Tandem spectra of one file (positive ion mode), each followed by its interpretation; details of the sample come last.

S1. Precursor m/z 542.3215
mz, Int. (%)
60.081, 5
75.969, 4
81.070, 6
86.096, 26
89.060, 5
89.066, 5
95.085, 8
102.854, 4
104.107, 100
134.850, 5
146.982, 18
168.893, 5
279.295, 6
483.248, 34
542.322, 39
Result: Ion C26H50NNaO7P+, likely [M+Na]+ of C26H50NO7P; structure open. Class: Glycerophospholipids. Estimated probability 0.94. Retention 7.3 min.

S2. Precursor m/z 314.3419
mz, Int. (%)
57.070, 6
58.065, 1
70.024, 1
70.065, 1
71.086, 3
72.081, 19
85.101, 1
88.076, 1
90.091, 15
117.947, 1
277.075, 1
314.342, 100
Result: Likely hexadecyl-(2-hydroxyethyl)-dimethylazanium, CCCCCCCCCCCCCCCC[N+](C)(C)CCO or a close isomer (C20H44NO, [M]+). Class: Organonitrogen compounds. Estimated probability 0.74. Retention 7.1 min.
Structure candidates for C20H44NO [M]+, most likely first: hexadecyl-(2-hydroxyethyl)-dimethylazanium, CCCCCCCCCCCCCCCC[N+](C)(C)CCO: 74%; none of these: 26%

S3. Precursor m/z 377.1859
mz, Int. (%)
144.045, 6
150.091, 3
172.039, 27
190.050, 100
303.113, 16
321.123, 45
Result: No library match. Formula candidates: C23H25N2O3+ (score 0.89, explains 97%); C15H29N4O5S+ (score 0.10, explains 97%). The first would be C23H24N2O3 as [M+H]+. Mass differences fit C4H8 to 321.123. Retention 6.8 min.

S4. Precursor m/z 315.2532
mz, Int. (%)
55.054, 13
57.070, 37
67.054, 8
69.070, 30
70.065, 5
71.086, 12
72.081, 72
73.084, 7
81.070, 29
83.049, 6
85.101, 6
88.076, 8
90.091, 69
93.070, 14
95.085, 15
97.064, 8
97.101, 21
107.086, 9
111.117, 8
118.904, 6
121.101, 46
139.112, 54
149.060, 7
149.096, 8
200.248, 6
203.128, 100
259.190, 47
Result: Main product ions: 203.128 C10H19O4+, 139.112 C9H15O+. Likely Dibutyl sebacate, CCCCOC(=O)CCCCCCCCC(=O)OCCCC or a close isomer (C18H34O4, [M+H]+). Estimated probability 0.82. Retention 7.0 min.
Structure candidates for C18H34O4 [M+H]+, most likely first: Dibutyl sebacate, CCCCOC(=O)CCCCCCCCC(=O)OCCCC: 28%; 1-O-butyl 10-O-(2-methylpropyl) decanedioate, CCCCOC(=O)CCCCCCCCC(=O)OCC(C)C: 6%; 10-octoxy-10-oxodecanoic acid, CCCCCCCCOC(=O)CCCCCCCCC(=O)O: 5%; none of these: 61%

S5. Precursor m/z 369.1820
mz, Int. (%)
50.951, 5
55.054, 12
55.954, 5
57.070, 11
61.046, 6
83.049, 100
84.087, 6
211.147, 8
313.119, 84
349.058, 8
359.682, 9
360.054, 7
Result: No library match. Formula candidates: C21H25N2O4+ (score 0.35, explains 55%); C19H30O5P+ (score 0.08, explains 55%). Mass differences fit C4H8 to 313.119. By mass alone: 83.049 C5H7O+, 57.070 C4H9+, 55.054 C4H7+. Retention 7.1 min.

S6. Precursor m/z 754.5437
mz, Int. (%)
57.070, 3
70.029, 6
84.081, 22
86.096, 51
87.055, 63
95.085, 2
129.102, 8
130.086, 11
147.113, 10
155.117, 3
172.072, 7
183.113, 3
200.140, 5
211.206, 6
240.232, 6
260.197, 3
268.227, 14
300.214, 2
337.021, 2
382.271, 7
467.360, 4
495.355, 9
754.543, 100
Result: Ion C38H72N7O8+, likely [M+H]+ of C38H71N7O8; structure open. Estimated probability 0.90. Retention 6.8 min.

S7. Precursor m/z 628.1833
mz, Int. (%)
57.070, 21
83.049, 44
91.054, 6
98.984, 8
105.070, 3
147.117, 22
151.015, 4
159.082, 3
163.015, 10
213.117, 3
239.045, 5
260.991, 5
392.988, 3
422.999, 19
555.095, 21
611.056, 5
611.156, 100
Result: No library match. No formula scored well. Mass differences fit NH3 to 611.156. By mass alone: 147.117 C11H15+, 83.049 C5H7O+, 57.070 C4H9+. Retention 6.8 min.

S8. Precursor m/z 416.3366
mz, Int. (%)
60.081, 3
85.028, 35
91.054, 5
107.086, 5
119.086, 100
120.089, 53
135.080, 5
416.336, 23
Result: Ion formula C23H46NO5+; adduct and structure open. Class: Fatty Acyls. A better scan would help confirm this. Estimated probability 0.93. Retention 6.7 min.

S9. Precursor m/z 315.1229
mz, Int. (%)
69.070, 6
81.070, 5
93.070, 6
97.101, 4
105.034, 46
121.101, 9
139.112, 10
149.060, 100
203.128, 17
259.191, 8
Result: Fragment formulas: 149.060 C9H9O2+, 121.101 C9H13+, 105.034 C7H5O+, 69.070 C5H9+. Tentatively Diethylene glycol dibenzoate, O=C(OCCOCCOC(=O)c1ccccc1)c1ccccc1 (C18H18O5, [M+H]+). Estimated probability 0.61. Retention 6.8 min.
Structure candidates for C18H18O5 [M+H]+, most likely first: Diethylene glycol dibenzoate, O=C(OCCOCCOC(=O)c1ccccc1)c1ccccc1: 61%; none of these: 39%

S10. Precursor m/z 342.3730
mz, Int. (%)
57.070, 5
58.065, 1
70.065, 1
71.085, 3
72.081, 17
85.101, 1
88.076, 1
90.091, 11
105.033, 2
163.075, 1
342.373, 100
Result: Peaks explained: 90.091 C4H12NO+, 72.081 C4H10N+, 71.085 C5H11+, 57.070 C4H9+. [M]+ of C22H48NO; a weak lead is 2-hydroxyethyl-dimethyl-octadecylazanium, CCCCCCCCCCCCCCCCCC[N+](C)(C)CCO or something close to it. Class: Organonitrogen compounds. Estimated probability 0.67. Retention 7.4 min.
Structure candidates for C22H48NO [M]+, most likely first: 2-hydroxyethyl-dimethyl-octadecylazanium, CCCCCCCCCCCCCCCCCC[N+](C)(C)CCO: 67%; none of these: 33%

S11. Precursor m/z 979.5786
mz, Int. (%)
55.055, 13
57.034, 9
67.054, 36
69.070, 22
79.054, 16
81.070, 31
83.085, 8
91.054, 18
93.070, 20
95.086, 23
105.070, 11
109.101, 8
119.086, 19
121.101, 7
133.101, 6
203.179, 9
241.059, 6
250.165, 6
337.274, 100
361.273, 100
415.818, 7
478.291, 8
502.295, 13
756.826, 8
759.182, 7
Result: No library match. No formula scored well. By mass alone: 95.086 C7H11+, 81.070 C6H9+, 67.054 C5H7+. Retention 7.2 min.

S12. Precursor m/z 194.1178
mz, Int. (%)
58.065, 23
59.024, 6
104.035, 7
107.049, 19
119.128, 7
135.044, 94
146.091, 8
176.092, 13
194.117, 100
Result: Fragment formulas: 135.044 C8H7O2+, 107.049 C7H7O+, 58.065 C3H8N+. Tentatively (4-carboxyphenyl)methyl-trimethylazanium, C[N+](C)(C)Cc1ccc(C(=O)O)cc1 (C11H16NO2, [M]+). Estimated probability 0.56. Retention 6.7 min.
Structure candidates for C11H16NO2 [M]+, most likely first: (4-carboxyphenyl)methyl-trimethylazanium, C[N+](C)(C)Cc1ccc(C(=O)O)cc1: 56%; (3-carboxyphenyl)methyl-trimethylazanium, C[N+](C)(C)Cc1cccc(C(=O)O)c1: 6%; none of these: 38%

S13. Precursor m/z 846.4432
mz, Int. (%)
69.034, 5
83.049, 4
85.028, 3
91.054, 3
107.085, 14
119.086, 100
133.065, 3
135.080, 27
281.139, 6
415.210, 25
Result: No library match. No formula scored well. By mass alone: 135.080 C9H11O+, 119.086 C9H11+, 107.085 C8H11+. Retention 6.7 min.

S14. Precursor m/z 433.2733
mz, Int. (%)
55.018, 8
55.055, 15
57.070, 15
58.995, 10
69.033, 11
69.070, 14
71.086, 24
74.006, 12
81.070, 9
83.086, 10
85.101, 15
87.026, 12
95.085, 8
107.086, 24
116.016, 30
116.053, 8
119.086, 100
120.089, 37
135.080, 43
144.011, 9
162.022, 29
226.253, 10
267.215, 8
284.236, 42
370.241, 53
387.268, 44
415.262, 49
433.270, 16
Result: Main product ions: 415.262 C21H39N2O4S+, 387.268 C20H39N2O3S+, 370.241 C20H36NO3S+, 119.086 C9H11+. Tentative composition C21H41N2O5S+. Estimated probability 0.70. Retention 6.7 min.

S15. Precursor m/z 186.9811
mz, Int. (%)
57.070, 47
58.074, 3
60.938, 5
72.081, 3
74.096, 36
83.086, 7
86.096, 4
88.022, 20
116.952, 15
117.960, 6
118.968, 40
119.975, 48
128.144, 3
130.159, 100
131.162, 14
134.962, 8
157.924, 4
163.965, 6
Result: Likely inorganic or metal-containing ion. A better scan would help confirm this. Estimated probability 0.78. Retention 7.0 min.

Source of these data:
Source: Homo sapiens
MS platform: Q Exactive
Sample: clinical group: cystic fibrosis; treatment: before Trikafta
Project: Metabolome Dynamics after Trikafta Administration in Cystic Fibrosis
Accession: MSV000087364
